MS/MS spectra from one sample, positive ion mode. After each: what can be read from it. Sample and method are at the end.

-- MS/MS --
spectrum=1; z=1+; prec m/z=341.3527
1. 296.2939:999 C19H38NO+ (loss of C2H7N)
2. 297.2971:235
3. 341.3516:941 C21H45N2O+ (precursor)
Assignment: [M+H]+ of C21H44N2O; probably N-[3-(dimethylamino)propyl]hexadecanamide, CCCCCCCCCCCCCCCC(=O)NCCCN(C)C or a near isomer. Estimated probability 0.71. RT 9.2 min.
Candidates for C21H44N2O [M+H]+, with the chance of each: N-[3-(dimethylamino)propyl]hexadecanamide, CCCCCCCCCCCCCCCC(=O)NCCCN(C)C: 0.71 | other: 0.29

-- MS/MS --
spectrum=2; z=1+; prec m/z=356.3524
1. 106.0856:6 C4H12NO2+
2. 338.3412:11 C22H44NO+ (loss of H2O)
3. 356.3510:999 C22H46NO2+ (precursor)
Assignment: Ion formula C22H46NO2+; adduct and structure open. Estimated probability 1.00. RT 9.3 min.

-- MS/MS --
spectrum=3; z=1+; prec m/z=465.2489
1. 71.0850:217 C5H11+
2. 81.0690:218 C6H9+
3. 89.0590:757 C4H9O2+
4. 95.0847:268 C7H11+
5. 109.1004:180 C8H13+
6. 123.1158:173 C9H15+
7. 133.0851:608 C6H13O3+
8. 133.0999:180 C10H13+
9. 135.1159:181 C10H15+
10. 139.1109:175 C9H15O+
11. 295.2248:242 C18H31O3+
12. 385.2785:999
13. 447.2787:215
14. 447.3151:222
Assignment: Best ion formula, uncertain: C25H37O8+. Estimated probability 0.56. RT 9.3 min.

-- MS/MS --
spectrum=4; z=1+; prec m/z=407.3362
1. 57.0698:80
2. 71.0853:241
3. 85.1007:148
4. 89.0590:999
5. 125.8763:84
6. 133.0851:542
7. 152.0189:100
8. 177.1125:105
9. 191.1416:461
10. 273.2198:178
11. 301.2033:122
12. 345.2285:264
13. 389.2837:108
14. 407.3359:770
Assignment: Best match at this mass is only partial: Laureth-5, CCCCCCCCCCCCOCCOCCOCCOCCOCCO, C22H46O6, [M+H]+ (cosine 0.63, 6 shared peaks). Formula candidates: C22H47O6+ (45% of fragment height). If right, neutral C22H46O6, [M+H]+. Under C22H47O6+: assigned ions: 191.1416 C13H19O+, 85.1007 C6H13+, 71.0853 C5H11+, 57.0698 C4H9+. RT 9.5 min.

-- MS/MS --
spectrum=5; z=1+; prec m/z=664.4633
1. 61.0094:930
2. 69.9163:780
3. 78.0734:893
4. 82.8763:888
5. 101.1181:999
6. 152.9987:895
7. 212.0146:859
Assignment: Ion formula C34H66NO11+; adduct and structure open. This scan alone may not settle the call. RT 9.5 min.

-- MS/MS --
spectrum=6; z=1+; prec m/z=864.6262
1. 87.0434:135 C4H7O2+
2. 89.0591:810 C4H9O2+
3. 107.0703:55 C4H11O3+
4. 113.0083:30
5. 131.0696:59 C6H11O3+
6. 133.0853:999 C6H13O3+
7. 177.1111:190 C8H17O4+
8. 279.2321:32
9. 311.2961:45
Assignment: Tentatively CCCCCCCCCCCCOCCOCCOCCOCCOCCOCCOCCOCCOCCOCCOCCOCCOCCOCCOCCO or a related isomer (C42H86O16, [M+NH4]+). Estimated probability 0.51. RT 9.7 min.
Candidates for C42H86O16 [M+NH4]+, with the chance of each: CCCCCCCCCCCCOCCOCCOCCOCCOCCOCCOCCOCCOCCOCCOCCOCCOCCOCCOCCO: 0.51 | other: 0.49

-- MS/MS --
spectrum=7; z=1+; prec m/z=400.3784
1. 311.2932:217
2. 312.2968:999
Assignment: Best ion formula, uncertain: C24H50NO3+. Some main peaks are unassigned, so the spectrum may be mixed. RT 9.7 min.

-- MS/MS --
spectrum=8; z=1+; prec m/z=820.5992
1. 87.0435:159 C4H7O2+
2. 89.0592:891 C4H9O2+
3. 107.0694:57 C4H11O3+
4. 131.0695:63 C6H11O3+
5. 133.0853:999 C6H13O3+
6. 177.1115:222 C8H17O4+
7. 311.2920:58 C20H39O2+
Assignment: Best ion formula, uncertain: C40H86NO15+. Estimated probability 0.67. RT 9.7 min.
Candidates for C40H82O15 [M+NH4]+, with the chance of each: CCCCCCCCCCCCOCCOCCOCCOCCOCCOCCOCCOCCOCCOCCOCCOCCOCCOCCO: 0.50 | other: 0.50

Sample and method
Source given for the study: environmental samples
Acquired on: LTQ Orbitrap Elite
Study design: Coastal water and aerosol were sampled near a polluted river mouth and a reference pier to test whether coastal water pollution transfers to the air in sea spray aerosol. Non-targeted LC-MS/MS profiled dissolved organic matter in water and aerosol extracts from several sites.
Latitude and longitude as deposited: 32.55 N, 117.08 W
Site: Tijuana River
Extract: PPL solid-phase extraction
Material: seawater or river water
Method: LC-MS/MS positive mode, LTQ Orbitrap Elite
Setting: river water (Tijuana River)
Data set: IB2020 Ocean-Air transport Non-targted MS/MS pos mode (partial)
